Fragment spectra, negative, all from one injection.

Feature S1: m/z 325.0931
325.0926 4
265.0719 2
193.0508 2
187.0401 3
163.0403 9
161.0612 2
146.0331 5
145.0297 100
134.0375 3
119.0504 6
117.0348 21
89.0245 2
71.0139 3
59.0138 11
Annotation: [M-H]- of C15H18O8; a weak lead is O=C(C=Cc1ccc(O)cc1)OC1C(O)OC(CO)C(O)C1O or something close to it. Estimated probability 0.52. CE 27.5.
Ranked candidates for C15H18O8 [M-H]-: O=C(C=Cc1ccc(O)cc1)OC1C(O)OC(CO)C(O)C1O, p=0.22; O=C(C=Cc1ccc(O)cc1)OC1C(CO)OC(O)C(O)C1O, p=0.03; something else, p=0.75
Fragment ions: 325.0926 C15H17O8- precursor; 163.0403 C9H7O3- (C6H10O5 lost); 145.0297 C9H5O2- (C6H12O6 lost); 119.0504 C8H7O-; 117.0348 C8H5O-; 59.0138 C2H3O2-

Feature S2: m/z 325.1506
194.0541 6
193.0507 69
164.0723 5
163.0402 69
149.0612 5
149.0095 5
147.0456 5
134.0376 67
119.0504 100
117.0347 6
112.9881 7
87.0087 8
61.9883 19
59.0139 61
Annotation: Tentative composition C13H25O9-. Estimated probability 0.81. CE 27.5.
Fragment ions: 193.0507 C10H9O4- (C3H16O5 lost); 163.0402 C9H7O3- (C4H18O6 lost); 149.0612 C9H9O2- (C4H16O7 lost); 149.0095 C4H5O6- (C9H20O3 lost); 147.0456 C9H7O2- (C4H18O7 lost); 134.0376 C8H6O2-•; 119.0504 C8H7O-; 117.0347 C8H5O-; 112.9881 C4HO4-; 87.0087 C3H3O3-; 59.0139 C2H3O2-

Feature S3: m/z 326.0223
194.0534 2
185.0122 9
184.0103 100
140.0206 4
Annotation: Candidate ion formulas, none certain: C13H7F3N3O2S- (score 0.22, explains 100%). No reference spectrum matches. CE 27.5.

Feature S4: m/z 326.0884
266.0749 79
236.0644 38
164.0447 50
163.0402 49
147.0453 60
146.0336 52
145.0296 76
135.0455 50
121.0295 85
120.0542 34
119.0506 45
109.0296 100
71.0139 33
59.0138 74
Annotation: Fragments with one fitting formula: 109.0296 C6H5O2-, 71.0139 C3H3O2-, 59.0138 C2H3O2-. No confident formula. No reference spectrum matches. CE 27.5.

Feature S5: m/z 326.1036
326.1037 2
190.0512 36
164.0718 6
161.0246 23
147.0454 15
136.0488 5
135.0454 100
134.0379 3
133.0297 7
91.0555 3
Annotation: Tentative composition C18H16NO5-. Estimated probability 0.86. CE 27.5.
Fragment ions: 326.1037 C18H16NO5- precursor; 190.0512 C10H8NO3- (C8H8O2 lost); 164.0718 C9H10NO2- (C9H6O3 lost); 161.0246 C9H5O3- (C9H11NO2 lost); 147.0454 C9H7O2- (C9H9NO3 lost); 135.0454 C8H7O2- (C10H9NO3 lost); 133.0297 C8H5O2- (C10H11NO3 lost)

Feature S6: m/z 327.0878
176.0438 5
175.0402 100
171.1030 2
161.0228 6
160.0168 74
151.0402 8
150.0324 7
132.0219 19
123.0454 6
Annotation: Likely formula C18H16O6 ([M-H]-, ion C18H15O6-). Estimated probability 0.78. CE 27.5.
Ranked candidates for C18H16O6 [M-H]-: COc1cc(C=CC(=O)OC=Cc2ccc(O)c(O)c2)ccc1O (in silico), p=0.15; COc1cc(C=CC(=O)Oc2ccc(C=O)cc2OC)ccc1O, p=0.03; something else, p=0.82
Fragment ions: 175.0402 C10H7O3- (C8H8O3 lost); 151.0402 C8H7O3- (C10H8O3 lost); 123.0454 C7H7O2-

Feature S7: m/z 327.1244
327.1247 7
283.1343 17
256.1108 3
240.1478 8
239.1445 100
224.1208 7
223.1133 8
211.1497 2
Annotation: Tentative composition C19H19O5-. Estimated probability 0.89. CE 27.5.
Fragment ions: 327.1247 C19H19O5- precursor; 283.1343 C18H19O3- (CO2 lost); 239.1445 C17H19O- (C2O4 lost); 223.1133 C16H15O- (C3H4O4 lost)

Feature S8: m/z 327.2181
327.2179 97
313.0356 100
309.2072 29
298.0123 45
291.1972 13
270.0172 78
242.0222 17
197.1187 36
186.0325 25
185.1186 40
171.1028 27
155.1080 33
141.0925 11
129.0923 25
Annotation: Likely formula C18H32O5 ([M-H]-, ion C18H31O5-). CE 27.5.

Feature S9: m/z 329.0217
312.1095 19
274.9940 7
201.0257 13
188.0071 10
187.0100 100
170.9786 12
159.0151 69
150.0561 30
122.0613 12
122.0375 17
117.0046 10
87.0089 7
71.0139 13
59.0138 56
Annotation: Fragments with one fitting formula: 122.0613 C7H8NO-, 87.0089 C3H3O3-, 71.0139 C3H3O2-, 59.0138 C2H3O2-. No confident formula. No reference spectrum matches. CE 27.5.

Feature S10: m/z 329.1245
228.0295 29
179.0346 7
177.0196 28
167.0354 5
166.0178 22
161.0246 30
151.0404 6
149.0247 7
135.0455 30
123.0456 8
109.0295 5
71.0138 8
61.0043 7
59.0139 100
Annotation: Likely formula C15H22O8 ([M-H]-, ion C15H21O8-). Estimated probability 0.83. CE 27.5.
Fragment ions: 179.0346 C9H7O4- (C6H14O4 lost); 177.0196 C9H5O4- (C6H16O4 lost); 167.0354 C8H7O4- (C7H14O4 lost); 161.0246 C9H5O3- (C6H16O5 lost); 151.0404 C8H7O3- (C7H14O5 lost); 149.0247 C8H5O3- (C7H16O5 lost); 135.0455 C8H7O2- (C7H14O6 lost); 123.0456 C7H7O2-; 109.0295 C6H5O2-; 71.0138 C3H3O2-; 59.0139 C2H3O2-

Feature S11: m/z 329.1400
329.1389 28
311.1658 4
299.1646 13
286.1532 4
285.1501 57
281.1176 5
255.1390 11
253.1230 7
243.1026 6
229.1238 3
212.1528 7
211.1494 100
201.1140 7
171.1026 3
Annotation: Tentative composition C19H21O5-. Estimated probability 0.72. CE 27.5.
Fragment ions: 329.1389 C19H21O5- precursor; 285.1501 C18H21O3- (CO2 lost); 255.1390 C17H19O2- (C2H2O3 lost); 253.1230 C17H17O2- (C2H4O3 lost); 243.1026 C15H15O3- (C4H6O2 lost); 211.1494 C16H19- (C3H2O5 lost)

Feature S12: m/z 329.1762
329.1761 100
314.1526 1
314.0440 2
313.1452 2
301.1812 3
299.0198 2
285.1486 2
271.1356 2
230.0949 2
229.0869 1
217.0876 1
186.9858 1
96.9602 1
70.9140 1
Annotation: Ion formula C20H25O4-; adduct and structure open. CE 27.5.

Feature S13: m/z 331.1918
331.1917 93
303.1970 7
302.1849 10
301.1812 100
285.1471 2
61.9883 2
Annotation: Tentative composition C20H27O4-. Estimated probability 0.82. CE 27.5.
Fragment ions: 331.1917 C20H27O4- precursor; 303.1970 C19H27O3- (CO lost); 301.1812 C19H25O3- (CH2O lost)

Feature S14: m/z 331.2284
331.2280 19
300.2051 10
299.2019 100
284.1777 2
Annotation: Likely formula C21H32O3 ([M-H]-, ion C21H31O3-). Estimated probability 0.88. CE 27.5.
Fragment ions: 331.2280 C21H31O3- precursor; 299.2019 C20H27O2- (CH4O lost)

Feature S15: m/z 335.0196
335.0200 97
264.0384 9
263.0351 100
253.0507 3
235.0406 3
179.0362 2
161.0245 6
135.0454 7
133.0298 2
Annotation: Likely formula C18H8O7 ([M-H]-, ion C18H7O7-). Estimated probability 0.80. CE 27.5.
Ranked candidates for C18H8O7 [M-H]-: O=C1OC(=O)c2c1cc1ccc(O)c3c1c2-c1cc(O)c(O)cc1O3, p=0.05; O=C1Cc2cc(C(=O)c3ccc4c(c3)C(=O)OC4=O)ccc2C(=O)O1, p=0.05; O=C(C(=O)c1ccc2c(c1)C(=O)OC2=O)c1ccc2c(c1)COC2=O, p=0.04; something else, p=0.86
